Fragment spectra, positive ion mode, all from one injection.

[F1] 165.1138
	66.0344 11 = C4H4N+
	83.0608 56 = C4H7N2+
	83.9302 28
	107.0606 71 = C6H7N2+
	124.0870 56 = C6H10N3+
	125.0822 31 = C5H9N4+
	142.9668 100
	148.0867 77 = C8H10N3+
	163.0973 12
	165.1135 66 = C8H13N4+ precursor
Assignment: Ion formula C8H13N4+; adduct and structure open. Retention time: 338 s.

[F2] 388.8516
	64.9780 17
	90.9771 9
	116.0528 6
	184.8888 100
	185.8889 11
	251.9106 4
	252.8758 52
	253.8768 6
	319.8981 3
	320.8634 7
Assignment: Reads as inorganic or metal-containing ion. Retention time: 338 s.

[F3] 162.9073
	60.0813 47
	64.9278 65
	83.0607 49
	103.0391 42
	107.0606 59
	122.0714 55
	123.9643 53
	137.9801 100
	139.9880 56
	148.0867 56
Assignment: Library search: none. No confident formula. Retention time: 338 s.

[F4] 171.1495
	55.0549 26 = C4H7+
	72.0450 100 = C3H6NO+
	72.0815 18 = C4H10N+
	83.0860 29 = C6H11+
	89.0713 85 = C3H9N2O+
	92.0500 30 = C6H6N+
	93.0578 40 = C6H7N+•
	100.1125 61 = C6H14N+
	128.1432 14 = C8H18N+
	171.1491 88 = C9H19N2O+ precursor
Assignment: Ion C9H19N2O+, likely [M+H]+ of C9H18N2O; structure open. Retention time: 339 s.

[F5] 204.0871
	72.9376 21
	84.0449 36 = C4H6NO+
	96.0447 25 = C5H6NO+
	98.0604 20 = C5H8NO+
	113.9638 100
	126.0550 55 = C6H8NO2+
	138.0550 40 = C7H8NO2+
	144.0654 53 = C6H10NO3+
	154.9901 20
	162.9069 49
Assignment: Ion formula C8H14NO5+; adduct and structure open. Likely class: Organooxygen compounds. May be an in-source fragment. Retention time: 339 s.

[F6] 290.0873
	70.0176 25
	76.0397 24 = C2H6NO2+
	90.9771 53
	121.0285 100 = C7H5O2+
	139.9226 17
	151.0390 20 = C8H7O3+
	167.0344 45 = C8H7O4+
	179.0338 20 = C9H7O4+
	197.0444 45 = C9H9O5+
	267.0592 50
Assignment: Ion C11H16NO8+, likely [M+H]+ of C11H15NO8; structure open. Retention time: 339 s.

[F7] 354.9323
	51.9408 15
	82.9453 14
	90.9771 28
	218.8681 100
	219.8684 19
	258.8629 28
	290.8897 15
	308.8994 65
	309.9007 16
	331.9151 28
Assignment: Reads as inorganic or metal-containing ion. This scan alone may not settle the call. Retention time: 339 s.

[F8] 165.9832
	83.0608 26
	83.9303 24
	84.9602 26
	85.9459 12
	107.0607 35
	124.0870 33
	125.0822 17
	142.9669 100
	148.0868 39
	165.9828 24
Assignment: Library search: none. No confident formula. Retention time: 339 s.

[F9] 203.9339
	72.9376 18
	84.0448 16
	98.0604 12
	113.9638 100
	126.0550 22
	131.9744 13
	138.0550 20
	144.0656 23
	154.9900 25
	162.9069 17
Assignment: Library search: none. No confident formula. Retention time: 340 s.

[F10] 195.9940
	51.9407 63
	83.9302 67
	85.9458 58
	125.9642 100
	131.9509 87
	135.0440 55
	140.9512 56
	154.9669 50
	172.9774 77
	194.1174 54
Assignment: Reads as inorganic or metal-containing ion. Retention time: 340 s.

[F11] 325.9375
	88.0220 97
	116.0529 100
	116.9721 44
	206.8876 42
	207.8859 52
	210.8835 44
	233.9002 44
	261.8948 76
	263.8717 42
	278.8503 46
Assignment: Reads as inorganic or metal-containing ion. This scan alone may not settle the call. Retention time: 342 s.

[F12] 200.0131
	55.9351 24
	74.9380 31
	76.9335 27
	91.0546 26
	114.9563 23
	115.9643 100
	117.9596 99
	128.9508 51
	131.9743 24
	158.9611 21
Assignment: Reads as inorganic or metal-containing ion. Retention time: 343 s.

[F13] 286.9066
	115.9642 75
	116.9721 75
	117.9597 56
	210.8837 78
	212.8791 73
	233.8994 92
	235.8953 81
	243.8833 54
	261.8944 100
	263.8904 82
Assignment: Reads as inorganic or metal-containing ion. Retention time: 343 s.

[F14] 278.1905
	64.9781 23
	84.0809 13 = C5H10N+
	90.9770 95
	91.0545 52 = C7H7+
	105.0701 37 = C8H9+
	117.0699 39 = C9H9+
	149.0233 61
	191.0854 23 = C15H11+
	233.1322 30 = C18H17+
	278.1897 100 = C20H24N+ precursor
Assignment: Ion formula C20H24N+; adduct and structure open. Likely class: Dibenzocycloheptenes. Retention time: 343 s.

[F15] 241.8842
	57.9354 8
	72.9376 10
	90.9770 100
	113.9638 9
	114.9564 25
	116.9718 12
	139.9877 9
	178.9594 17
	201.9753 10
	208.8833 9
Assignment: Reads as inorganic or metal-containing ion. Retention time: 343 s.

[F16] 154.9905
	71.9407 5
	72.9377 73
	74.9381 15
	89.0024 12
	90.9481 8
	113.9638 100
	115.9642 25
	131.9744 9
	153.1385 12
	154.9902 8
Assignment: Reads as inorganic or metal-containing ion. Retention time: 344 s.

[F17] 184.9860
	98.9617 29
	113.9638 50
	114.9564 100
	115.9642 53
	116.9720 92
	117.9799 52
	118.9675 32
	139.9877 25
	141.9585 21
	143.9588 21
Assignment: Reads as inorganic or metal-containing ion. Retention time: 344 s.

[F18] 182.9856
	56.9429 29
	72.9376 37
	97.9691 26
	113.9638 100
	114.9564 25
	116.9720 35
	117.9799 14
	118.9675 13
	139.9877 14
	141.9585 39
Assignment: Reads as inorganic or metal-containing ion. Retention time: 344 s.

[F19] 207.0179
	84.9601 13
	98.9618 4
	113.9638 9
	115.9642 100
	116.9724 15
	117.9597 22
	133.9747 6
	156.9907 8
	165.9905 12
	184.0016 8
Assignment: Reads as inorganic or metal-containing ion. Retention time: 344 s.

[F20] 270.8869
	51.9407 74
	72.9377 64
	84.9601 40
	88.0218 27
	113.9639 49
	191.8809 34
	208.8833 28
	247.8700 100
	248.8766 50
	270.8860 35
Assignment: Reads as inorganic or metal-containing ion. Retention time: 345 s.

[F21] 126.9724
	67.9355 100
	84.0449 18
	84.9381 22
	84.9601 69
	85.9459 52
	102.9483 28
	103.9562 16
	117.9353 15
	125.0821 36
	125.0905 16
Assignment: Reads as inorganic or metal-containing ion. Retention time: 346 s.

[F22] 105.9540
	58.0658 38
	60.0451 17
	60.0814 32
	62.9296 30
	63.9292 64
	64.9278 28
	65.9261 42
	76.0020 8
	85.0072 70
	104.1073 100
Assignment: Reads as inorganic or metal-containing ion. This scan alone may not settle the call. Retention time: 346 s.

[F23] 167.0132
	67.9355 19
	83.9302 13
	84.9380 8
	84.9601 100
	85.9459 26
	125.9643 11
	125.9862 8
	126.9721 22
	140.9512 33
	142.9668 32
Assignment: Reads as inorganic or metal-containing ion. Retention time: 347 s.

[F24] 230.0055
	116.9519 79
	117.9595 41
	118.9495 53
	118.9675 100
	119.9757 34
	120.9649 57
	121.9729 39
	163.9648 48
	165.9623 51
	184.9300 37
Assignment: Reads as inorganic or metal-containing ion. Retention time: 348 s.

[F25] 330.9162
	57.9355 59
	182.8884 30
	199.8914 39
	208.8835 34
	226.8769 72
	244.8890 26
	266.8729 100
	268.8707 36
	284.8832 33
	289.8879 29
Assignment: Reads as inorganic or metal-containing ion. Retention time: 348 s.

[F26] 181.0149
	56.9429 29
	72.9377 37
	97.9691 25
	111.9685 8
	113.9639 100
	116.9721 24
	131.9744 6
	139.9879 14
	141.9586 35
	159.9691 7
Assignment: Reads as inorganic or metal-containing ion. Retention time: 348 s.

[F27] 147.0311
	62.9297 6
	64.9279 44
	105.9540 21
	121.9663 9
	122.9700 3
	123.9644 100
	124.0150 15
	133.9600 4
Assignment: Reads as inorganic or metal-containing ion. Retention time: 348 s.

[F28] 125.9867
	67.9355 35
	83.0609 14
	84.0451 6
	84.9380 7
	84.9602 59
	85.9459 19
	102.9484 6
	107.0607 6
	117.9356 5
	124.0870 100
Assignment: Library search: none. No confident formula. Retention time: 349 s.

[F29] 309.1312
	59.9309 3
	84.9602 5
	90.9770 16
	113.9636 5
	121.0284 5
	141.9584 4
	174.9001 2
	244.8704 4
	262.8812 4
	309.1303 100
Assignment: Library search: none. No confident formula. Retention time: 349 s.

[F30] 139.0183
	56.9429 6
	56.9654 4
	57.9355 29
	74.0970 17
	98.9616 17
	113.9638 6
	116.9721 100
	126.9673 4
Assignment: Reads as inorganic or metal-containing ion. Retention time: 350 s.

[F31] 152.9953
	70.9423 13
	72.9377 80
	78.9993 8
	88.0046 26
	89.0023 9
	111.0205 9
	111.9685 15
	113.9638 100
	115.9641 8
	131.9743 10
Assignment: Reads as inorganic or metal-containing ion. Retention time: 350 s.

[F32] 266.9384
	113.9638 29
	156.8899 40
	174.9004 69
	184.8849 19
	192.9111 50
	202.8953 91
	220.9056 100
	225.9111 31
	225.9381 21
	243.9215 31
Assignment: Reads as inorganic or metal-containing ion. Retention time: 351 s.

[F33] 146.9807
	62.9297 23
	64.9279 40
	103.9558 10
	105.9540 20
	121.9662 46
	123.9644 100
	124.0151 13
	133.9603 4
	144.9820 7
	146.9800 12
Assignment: Reads as inorganic or metal-containing ion. Retention time: 351 s.

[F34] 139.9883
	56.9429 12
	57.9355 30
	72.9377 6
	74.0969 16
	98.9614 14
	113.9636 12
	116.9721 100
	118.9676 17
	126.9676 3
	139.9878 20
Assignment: Reads as inorganic or metal-containing ion. Retention time: 352 s.

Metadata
Mass spectrometer: Q Exactive Plus
Study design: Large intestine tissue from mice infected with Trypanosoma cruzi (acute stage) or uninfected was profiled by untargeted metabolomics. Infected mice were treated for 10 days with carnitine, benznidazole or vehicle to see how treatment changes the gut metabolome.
Run type: blank
Method: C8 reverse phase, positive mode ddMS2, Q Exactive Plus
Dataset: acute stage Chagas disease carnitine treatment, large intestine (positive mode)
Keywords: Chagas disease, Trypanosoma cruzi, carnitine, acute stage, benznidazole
